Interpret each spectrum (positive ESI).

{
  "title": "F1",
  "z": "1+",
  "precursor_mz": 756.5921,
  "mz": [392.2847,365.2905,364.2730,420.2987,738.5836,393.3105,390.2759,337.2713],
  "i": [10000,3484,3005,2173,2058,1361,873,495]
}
Best ion formula, uncertain: C43H83NO7P+. Likely class: Glycerophospholipids. (p = 0.77). Observed at 1406 s.
Peak assignments: 738.5836 C43H81NO6P+

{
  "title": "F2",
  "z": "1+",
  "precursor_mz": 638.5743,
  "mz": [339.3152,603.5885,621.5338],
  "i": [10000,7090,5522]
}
Composition C39H76NO5+; not identified further. This scan alone may not settle the call. Observed at 1409 s.

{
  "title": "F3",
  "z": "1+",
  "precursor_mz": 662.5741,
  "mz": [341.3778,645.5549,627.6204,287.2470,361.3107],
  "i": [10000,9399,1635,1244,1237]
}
Best ion formula, uncertain: C41H76NO5+. Observed at 1411 s.

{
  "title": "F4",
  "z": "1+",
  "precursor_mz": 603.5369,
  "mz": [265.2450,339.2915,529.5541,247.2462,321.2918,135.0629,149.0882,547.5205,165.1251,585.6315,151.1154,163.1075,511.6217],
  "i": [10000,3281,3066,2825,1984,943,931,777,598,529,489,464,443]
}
Best ion formula, uncertain: C39H71O4+. Much of the strong signal is not assigned to this ion. Observed at 1412 s.

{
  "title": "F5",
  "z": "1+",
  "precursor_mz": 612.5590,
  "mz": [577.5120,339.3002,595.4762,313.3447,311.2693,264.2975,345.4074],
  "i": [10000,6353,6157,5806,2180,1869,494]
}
Best ion formula, uncertain: C37H74NO5+. Observed at 1413 s.

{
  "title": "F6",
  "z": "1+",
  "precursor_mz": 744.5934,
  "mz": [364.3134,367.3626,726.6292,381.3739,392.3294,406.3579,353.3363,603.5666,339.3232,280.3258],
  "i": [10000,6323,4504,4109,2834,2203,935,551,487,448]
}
Best ion formula, uncertain: C42H83NO7P+. Observed at 1414 s.
Peak assignments: 392.3294 C21H47NO3P+; 381.3739 C25H49O2+

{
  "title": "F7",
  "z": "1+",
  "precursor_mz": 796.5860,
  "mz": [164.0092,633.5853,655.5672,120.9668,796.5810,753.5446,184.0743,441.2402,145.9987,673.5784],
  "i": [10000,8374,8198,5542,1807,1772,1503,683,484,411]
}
Best ion formula, uncertain: C43H84NNaO8P+. (p = 0.71). Observed at 1415 s.
Peak assignments: 796.5810 precursor; 753.5446 C41H79NaO8P+; 673.5784 C41H78NaO5+; 655.5672 C41H76NaO4+; 633.5853 C41H77O4+; 441.2402 C21H39NaO6P+; 164.0092 C2H8NNaO4P+; 145.9987 C2H6NNaO3P+

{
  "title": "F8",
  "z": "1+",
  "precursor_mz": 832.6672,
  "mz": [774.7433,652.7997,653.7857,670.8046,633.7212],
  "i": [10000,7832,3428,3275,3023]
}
Best ion formula, uncertain: C48H91NNaO8+. Another ion of the same compound would help confirm this. Observed at 1417 s.

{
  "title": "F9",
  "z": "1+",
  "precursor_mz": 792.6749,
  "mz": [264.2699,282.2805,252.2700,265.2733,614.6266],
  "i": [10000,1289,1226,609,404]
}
Probably HexCer 42:2;O2, C48H91NO8, as [M+H-H2O]+. (p = 0.82). Observed at 1417 s.
Peak assignments: 614.6266 C42H80NO+; 282.2805 C18H36NO+; 264.2699 C18H34N+; 252.2700 C17H34N+

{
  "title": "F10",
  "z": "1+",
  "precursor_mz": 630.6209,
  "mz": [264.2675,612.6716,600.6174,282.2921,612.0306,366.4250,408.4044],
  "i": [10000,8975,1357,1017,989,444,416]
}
Best ion formula, uncertain: C42H80NO2+. Observed at 1419 s.

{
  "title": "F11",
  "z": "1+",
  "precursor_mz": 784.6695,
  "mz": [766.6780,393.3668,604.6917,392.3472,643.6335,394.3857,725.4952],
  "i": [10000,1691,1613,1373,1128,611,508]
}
Best ion formula, uncertain: C46H90NO8+. This scan alone may not settle the call. Much of the strong signal is not assigned to this ion. Observed at 1420 s.

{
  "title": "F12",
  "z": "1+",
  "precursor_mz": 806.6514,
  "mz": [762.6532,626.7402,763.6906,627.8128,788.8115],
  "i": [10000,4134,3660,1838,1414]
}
Composition C46H89NNaO8+; not identified further. Another ion of the same compound would help confirm this. Observed at 1421 s.

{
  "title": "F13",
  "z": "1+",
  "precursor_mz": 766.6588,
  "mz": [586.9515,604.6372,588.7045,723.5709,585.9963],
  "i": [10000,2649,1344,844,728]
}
Composition C46H88NO7+; not identified further. This scan alone may not settle the call. Much of the strong signal is not assigned to this ion. Observed at 1421 s.

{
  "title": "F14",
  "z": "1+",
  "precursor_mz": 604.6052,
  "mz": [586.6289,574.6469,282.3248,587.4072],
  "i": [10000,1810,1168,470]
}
Best ion formula, uncertain: C40H78NO2+. This scan alone may not settle the call. Much of the strong signal is not assigned to this ion. Observed at 1423 s.

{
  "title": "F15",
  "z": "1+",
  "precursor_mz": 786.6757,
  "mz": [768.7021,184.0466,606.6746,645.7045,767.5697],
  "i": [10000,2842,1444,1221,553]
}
Best ion formula, uncertain: C46H90NO8+. What was isolated is the M+2 isotope of that ion. Observed at 1423 s.

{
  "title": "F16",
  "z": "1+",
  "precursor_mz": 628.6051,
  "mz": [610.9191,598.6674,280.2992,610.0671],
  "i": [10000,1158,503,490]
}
Composition C42H78NO2+; not identified further. This scan alone may not settle the call. Much of the strong signal is not assigned to this ion. Observed at 1427 s.

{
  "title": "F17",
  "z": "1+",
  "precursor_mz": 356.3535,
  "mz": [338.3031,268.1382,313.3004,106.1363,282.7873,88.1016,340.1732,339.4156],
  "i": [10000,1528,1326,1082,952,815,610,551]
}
Composition C22H46NO2+; not identified further. Much of the strong signal is not assigned to this ion. Observed at 1429 s.

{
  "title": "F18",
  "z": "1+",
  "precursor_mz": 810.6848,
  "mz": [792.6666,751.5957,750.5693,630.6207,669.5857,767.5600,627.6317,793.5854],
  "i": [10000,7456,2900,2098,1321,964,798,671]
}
Best ion formula, uncertain: C48H92NO8+. Observed at 1429 s.

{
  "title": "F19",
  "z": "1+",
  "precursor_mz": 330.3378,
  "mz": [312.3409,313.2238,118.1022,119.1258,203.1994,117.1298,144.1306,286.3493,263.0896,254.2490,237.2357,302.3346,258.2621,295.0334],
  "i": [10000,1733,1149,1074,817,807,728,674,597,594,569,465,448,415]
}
Best ion formula, uncertain: C20H44NO2+. Much of the strong signal is not assigned to this ion. Observed at 1429 s.

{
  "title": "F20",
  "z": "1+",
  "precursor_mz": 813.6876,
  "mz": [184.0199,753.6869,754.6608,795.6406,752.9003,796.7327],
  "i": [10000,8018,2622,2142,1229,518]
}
Best ion formula, uncertain: C47H94N2O6P+. This scan alone may not settle the call. Observed at 1430 s.

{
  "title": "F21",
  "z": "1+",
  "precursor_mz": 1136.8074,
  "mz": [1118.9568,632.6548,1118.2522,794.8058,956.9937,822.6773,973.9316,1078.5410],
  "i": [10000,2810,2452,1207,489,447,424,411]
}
Best ion formula, uncertain: C60H114NO18+. This scan alone may not settle the call. Much of the strong signal is not assigned to this ion. Observed at 1433 s.

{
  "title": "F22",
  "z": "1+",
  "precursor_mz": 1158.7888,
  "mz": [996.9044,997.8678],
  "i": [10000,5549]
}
Best ion formula, uncertain: C60H113NNaO18+. Another ion of the same compound would help confirm this. Observed at 1434 s.

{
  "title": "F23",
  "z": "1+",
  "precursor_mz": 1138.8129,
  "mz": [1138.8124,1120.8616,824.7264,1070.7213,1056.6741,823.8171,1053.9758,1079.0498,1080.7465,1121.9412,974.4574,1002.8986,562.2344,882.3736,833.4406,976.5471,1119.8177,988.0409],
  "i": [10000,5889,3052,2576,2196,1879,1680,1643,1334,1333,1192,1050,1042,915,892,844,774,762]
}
Best ion formula, uncertain: C60H114NO18+. What was isolated is the M+2 isotope of that ion. Observed at 1437 s.

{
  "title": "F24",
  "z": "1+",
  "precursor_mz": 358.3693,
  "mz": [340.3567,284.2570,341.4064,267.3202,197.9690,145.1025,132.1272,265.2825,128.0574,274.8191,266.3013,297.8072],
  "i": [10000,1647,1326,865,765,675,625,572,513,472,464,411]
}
Best ion formula, uncertain: C22H48NO2+. Observed at 1440 s.

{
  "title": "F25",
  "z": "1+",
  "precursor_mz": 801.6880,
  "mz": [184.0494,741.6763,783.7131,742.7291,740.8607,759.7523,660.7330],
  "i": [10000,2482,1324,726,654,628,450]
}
Best ion formula, uncertain: C46H94N2O6P+. This scan alone may not settle the call. Observed at 1443 s.

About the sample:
Sample origin: Homo sapiens
MS platform: LTQ Orbitrap Velos
Strain: HEK293T
Material: cells
Time: 48 h
Treatment: viral protein orf9c plasmid
Study: A global lipid map reveals host dependency factors conserved across SARS-CoV-2 variants
Tags: SARS-CoV-2, coronavirus, COVID-19, lipidomics, triacylglycerol, lipid droplets
